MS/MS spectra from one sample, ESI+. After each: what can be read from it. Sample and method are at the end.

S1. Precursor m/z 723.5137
big peaks [over 30%]: 552.5015 551.4996
mid-size peaks [10 to 30%]: 327.2792
small peaks [up to 10%]: 425.2205 393.1958 328.2872 300.2586 283.2635 [C18H35O2+] 207.2106 [C15H27+] 177.1137 151.1485 [C11H19+] 123.1169 [C9H15+] 109.0994 [C8H13+] 95.0869 [C7H11+]
-> Best ion formula, uncertain: C38H76O10P+. RT = 7.6 min

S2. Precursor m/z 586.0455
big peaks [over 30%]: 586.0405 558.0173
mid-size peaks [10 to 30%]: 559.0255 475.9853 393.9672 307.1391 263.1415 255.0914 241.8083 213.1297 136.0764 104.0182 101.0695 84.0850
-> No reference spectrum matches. Formula: undetermined. Losses from the precursor: C2H4 to 558.0173. Low-mass fragments fit 101.0695 C4H9N2O+. RT = 4.8 min

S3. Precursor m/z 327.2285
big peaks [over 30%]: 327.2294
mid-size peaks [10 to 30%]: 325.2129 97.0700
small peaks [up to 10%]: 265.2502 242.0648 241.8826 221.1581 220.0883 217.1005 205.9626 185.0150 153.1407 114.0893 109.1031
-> Composition C20H32NaO2+; not identified further. This ion alone may not settle the call. RT = 7.9 min

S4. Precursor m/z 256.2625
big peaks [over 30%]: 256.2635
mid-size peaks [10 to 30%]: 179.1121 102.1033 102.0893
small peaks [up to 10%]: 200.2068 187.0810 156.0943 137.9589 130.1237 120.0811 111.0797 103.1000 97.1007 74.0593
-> Best ion formula, uncertain: C16H34NO+. A better scan would help confirm this. RT = 8.0 min

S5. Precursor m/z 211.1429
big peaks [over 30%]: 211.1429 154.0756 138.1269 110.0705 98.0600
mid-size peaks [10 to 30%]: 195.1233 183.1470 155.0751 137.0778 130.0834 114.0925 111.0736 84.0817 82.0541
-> Tentatively Cyclo(proline-leucine), CC(C)CC1NC(=O)C2CCCN2C1=O or a related isomer (C11H18N2O2, [M+H]+). Much of the strong signal is not assigned to this ion. RT = 3.5 min

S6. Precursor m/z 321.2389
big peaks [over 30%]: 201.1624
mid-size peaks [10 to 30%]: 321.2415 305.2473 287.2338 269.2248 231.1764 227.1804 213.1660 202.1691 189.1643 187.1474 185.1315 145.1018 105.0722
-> Best ion formula, uncertain: C20H33O3+. A better scan would help confirm this. RT = 7.4 min

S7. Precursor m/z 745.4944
big peaks [over 30%]: 195.0024 [C3H9NaO6P+]
mid-size peaks [10 to 30%]: 745.4900 577.5151 551.5050 95.0871 [C7H11+]
small peaks [up to 10%]: 575.5004 574.4767 573.4839 552.5029 421.3390 313.2807 111.1194 109.1015 [C8H13+] 97.1029
-> Best ion formula, uncertain: C38H75NaO10P+. Class: Glycerophospholipids. RT = 8.7 min

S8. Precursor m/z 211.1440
big peaks [over 30%]: 211.1443 [C11H19N2O2+ precursor] 154.0740 138.1273 [C9H16N+ (C2H3NO2 lost)]
mid-size peaks [10 to 30%]: 183.1476 [C10H19N2O+ (CO lost)] 163.1201 155.8980 155.0790 153.0652 [C7H9N2O2+ (C4H10 lost)] 150.0423 128.0594 114.0879 94.0498
small peaks [up to 10%]: 116.0530 111.0629
-> Tentatively Cyclo(proline-leucine), CC(C)CC1NC(=O)C2CCCN2C1=O or a related isomer (C11H18N2O2, [M+H]+). RT = 5.1 min.
Possible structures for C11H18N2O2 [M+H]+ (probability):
Cyclo(proline-leucine), CC(C)CC1NC(=O)C2CCCN2C1=O (58%)
CCCCC1NC(=O)C2CCCN2C1=O (3%)
something else (39%)

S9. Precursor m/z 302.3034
big peaks [over 30%]: 302.3043 [C18H40NO2+ precursor]
mid-size peaks [10 to 30%]: 284.2939 [C18H38NO+ (H2O lost)]
small peaks [up to 10%]: 285.2999 258.2816 [C16H36NO+ (C2H4O lost)] 225.1217 192.0810 175.1175 161.1004 145.0996 106.0862 [C4H12NO2+ (C14H28 lost)] 102.0917 [C5H12NO+] 100.9895 93.0673 88.0749 [C4H10NO+]
-> Best ion formula, uncertain: C18H40NO2+. RT = 6.0 min

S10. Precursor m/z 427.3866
big peaks [over 30%]: 325.3268 324.3256 [C21H42NO+ (C4H9NO2 lost)]
small peaks [up to 10%]: 375.2546 326.3291 311.6777 309.2750 245.1084 236.0477 233.1220 215.0552 123.1146 105.0691 [C8H9+] 97.1007 88.0383 [C3H6NO2+]
-> Best ion formula, uncertain: C25H51N2O3+. RT = 7.2 min.
Possible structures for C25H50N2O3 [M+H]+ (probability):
carboxymethyl-dimethyl-[3-(octadecanoylamino)propyl]azanium, CCCCCCCCCCCCCCCCCC(=O)NCCC[N+](C)(C)CC(=O)[O-] (38%)
CC(C)CCCCCCCCCCCCCCC(=O)NCCC[N+](C)(C)CC(=O)[O-] (6%)
something else (56%)

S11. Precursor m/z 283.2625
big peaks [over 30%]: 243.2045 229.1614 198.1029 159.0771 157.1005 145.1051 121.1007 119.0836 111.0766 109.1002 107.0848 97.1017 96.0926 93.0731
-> Best ion formula, uncertain: C18H35O2+. Much of the strong signal is not assigned to this ion. RT = 8.0 min

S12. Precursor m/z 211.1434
big peaks [over 30%]: 211.1426 [C11H19N2O2+ precursor] 154.0725 138.1287 [C9H16N+ (C2H3NO2 lost)] 110.0700 98.0613 [C5H8NO+ (C6H11NO lost)]
mid-size peaks [10 to 30%]: 183.1490 [C10H19N2O+ (CO lost)] 165.1394 [C10H17N2+ (CH2O2 lost)] 153.0680 140.1401 129.0578 127.0850 [C6H11N2O+ (C5H8O lost)] 114.0939 112.0285 84.0813 [C5H10N+ (C6H9NO2 lost)]
-> Tentatively Cyclo(proline-leucine), CC(C)CC1NC(=O)C2CCCN2C1=O or a related isomer (C11H18N2O2, [M+H]+). RT = 4.0 min.
Possible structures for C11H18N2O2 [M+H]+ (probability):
Cyclo(proline-leucine), CC(C)CC1NC(=O)C2CCCN2C1=O (58%)
something else (42%)

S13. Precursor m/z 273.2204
big peaks [over 30%]: 273.2213 [C19H29O+ precursor] 258.1970 201.1643 [C15H21+ (C4H8O lost)]
mid-size peaks [10 to 30%]: 259.1993 183.1165 175.1123 [C12H15O+ (C7H14 lost)] 163.1133 [C11H15O+ (C8H14 lost)] 162.1005 149.1355 137.0960 [C9H13O+ (C10H16 lost)] 121.0655 [C8H9O+ (C11H20 lost)] 105.0701 [C8H9+ (C11H20O lost)] 91.0525 [C7H7+ (C12H22O lost)] 81.0704 [C6H9+ (C13H20O lost)]
-> Best ion formula, uncertain: C19H29O+. RT = 8.1 min

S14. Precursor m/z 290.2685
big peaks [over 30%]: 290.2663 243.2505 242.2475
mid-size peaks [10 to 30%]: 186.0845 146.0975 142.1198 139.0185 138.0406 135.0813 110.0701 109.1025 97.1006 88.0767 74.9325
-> Best ion formula, uncertain: C16H36NO3+. RT = 5.4 min

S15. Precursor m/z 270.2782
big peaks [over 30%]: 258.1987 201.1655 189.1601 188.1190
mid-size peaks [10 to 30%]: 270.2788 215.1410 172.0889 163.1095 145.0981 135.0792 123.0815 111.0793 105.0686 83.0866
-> Best ion formula, uncertain: C17H36NO+. A better scan would help confirm this. Much of the strong signal is not assigned to this ion. RT = 8.2 min

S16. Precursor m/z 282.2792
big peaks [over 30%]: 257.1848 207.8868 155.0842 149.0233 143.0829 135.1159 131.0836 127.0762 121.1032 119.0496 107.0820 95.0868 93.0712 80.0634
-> Best ion formula, uncertain: C18H36NO+. A better scan would help confirm this. Much of the strong signal is not assigned to this ion. RT = 8.2 min

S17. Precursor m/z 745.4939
big peaks [over 30%]: 195.0025 [C3H9NaO6P+]
mid-size peaks [10 to 30%]: 745.4938 [C38H75NaO10P+ precursor] 577.5126 552.5015 551.4988 417.2946 109.1030 [C8H13+]
small peaks [up to 10%]: 574.4976 573.4797 553.5087 475.2382 [C21H41NaO8P+] 197.0027 159.0949 83.0891
-> Best ion formula, uncertain: C38H75NaO10P+. Class: Glycerophospholipids. RT = 8.1 min

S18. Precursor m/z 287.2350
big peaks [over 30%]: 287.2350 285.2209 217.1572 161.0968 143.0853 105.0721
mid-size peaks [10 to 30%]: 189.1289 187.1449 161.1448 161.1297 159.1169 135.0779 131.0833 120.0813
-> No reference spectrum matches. Ranked ion formulas (unconfirmed): C20H31O+ (51% of fragment height). Under C20H31O+: fragments: 217.1572 C15H21O+, 189.1289 C13H17O+, 161.0968 C11H13O+, 159.1169 C12H15+, 143.0853 C11H11+. RT = 8.0 min

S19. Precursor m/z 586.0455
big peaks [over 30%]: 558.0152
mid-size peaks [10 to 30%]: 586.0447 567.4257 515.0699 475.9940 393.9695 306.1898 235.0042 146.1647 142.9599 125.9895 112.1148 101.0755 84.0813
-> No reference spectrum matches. Formula: undetermined. Losses from the precursor: C2H4 to 558.0152. Low-mass fragments fit 146.1647 C7H20N3+, 84.0813 C5H10N+. RT = 6.0 min

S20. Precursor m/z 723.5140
big peaks [over 30%]: 552.5018 551.4999
mid-size peaks [10 to 30%]: 553.5082 123.1161 [C9H15+]
small peaks [up to 10%]: 394.3298 299.2589 [C18H35O3+] 225.2248 155.0084 151.1447 125.1333 [C9H17+] 109.0984 97.1001 [C7H13+] 95.0830 83.0873 [C6H11+]
-> Best ion formula, uncertain: C38H76O10P+. Class: Glycerophospholipids. RT = 8.2 min

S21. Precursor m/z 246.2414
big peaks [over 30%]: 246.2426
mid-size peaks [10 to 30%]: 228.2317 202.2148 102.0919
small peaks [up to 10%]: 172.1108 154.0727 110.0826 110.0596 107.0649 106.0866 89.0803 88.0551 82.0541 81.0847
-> Best ion formula, uncertain: C14H32NO2+. RT = 4.6 min

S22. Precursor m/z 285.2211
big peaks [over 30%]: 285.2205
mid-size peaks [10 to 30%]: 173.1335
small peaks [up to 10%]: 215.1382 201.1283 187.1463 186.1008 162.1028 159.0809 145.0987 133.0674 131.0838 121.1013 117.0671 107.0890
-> Best ion formula, uncertain: C20H29O+. RT = 7.8 min

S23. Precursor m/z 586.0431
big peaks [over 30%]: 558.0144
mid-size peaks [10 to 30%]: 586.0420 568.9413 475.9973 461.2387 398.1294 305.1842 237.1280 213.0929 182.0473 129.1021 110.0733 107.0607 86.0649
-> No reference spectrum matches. Formula: undetermined. Losses from the precursor: C2H4 to 558.0144. RT = 3.6 min

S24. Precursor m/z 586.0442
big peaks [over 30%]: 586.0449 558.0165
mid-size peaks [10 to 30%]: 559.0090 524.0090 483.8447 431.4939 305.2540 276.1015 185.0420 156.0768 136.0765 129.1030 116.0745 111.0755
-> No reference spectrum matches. Ranked ion formulas (unconfirmed): C15H23N3NaO16P2+ (72% of fragment height). Losses from the precursor: C2H4 to 558.0165. RT = 5.5 min

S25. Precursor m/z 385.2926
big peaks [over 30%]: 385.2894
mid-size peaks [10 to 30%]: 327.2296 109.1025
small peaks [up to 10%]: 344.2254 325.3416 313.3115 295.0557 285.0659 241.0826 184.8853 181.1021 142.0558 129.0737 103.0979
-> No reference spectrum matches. Formula: undetermined. Low-mass fragments fit 109.1025 C8H13+, 103.0979 C3H11N4+. RT = 7.5 min

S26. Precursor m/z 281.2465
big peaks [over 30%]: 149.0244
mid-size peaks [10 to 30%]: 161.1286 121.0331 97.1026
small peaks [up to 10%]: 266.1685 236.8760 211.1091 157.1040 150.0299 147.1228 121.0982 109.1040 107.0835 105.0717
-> Best ion formula, uncertain: C18H33O2+. A better scan would help confirm this. Much of the strong signal is not assigned to this ion. RT = 7.5 min

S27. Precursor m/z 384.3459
big peaks [over 30%]: 382.4381 338.3397 [C22H44NO+ (CH2O2 lost)] 321.3114 303.3045 [C22H39+ (CH7NO3 lost)] 135.1165 [C10H15+] 121.1008 [C9H13+] 114.0911 [C6H12NO+] 111.0782 97.1011 [C7H13+] 97.0635 [C6H9O+] 95.0843 [C7H11+]
mid-size peaks [10 to 30%]: 339.3405 123.1161 [C9H15+] 100.0745 [C5H10NO+]
-> Best ion formula, uncertain: C23H46NO3+. RT = 8.8 min

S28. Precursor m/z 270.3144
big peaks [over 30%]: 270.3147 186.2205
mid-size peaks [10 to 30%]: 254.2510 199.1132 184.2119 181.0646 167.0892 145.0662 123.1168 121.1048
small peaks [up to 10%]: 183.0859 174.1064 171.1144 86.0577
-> Best ion formula, uncertain: C18H40N+. RT = 6.2 min

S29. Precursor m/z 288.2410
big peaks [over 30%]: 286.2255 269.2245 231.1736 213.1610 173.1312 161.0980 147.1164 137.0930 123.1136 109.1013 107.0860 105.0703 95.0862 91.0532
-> Best ion formula, uncertain: C20H31O+. What was isolated is the M+1 isotope of that ion. RT = 8.2 min

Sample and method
Source given for the study: environmental samples
Instrument: maXis
Preparation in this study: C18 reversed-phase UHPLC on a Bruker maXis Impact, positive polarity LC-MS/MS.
Setting: cave
Material: bacterial isolate
Study: Cave Bacteria Metabolic Profiling
Tags: Cave Bacteria
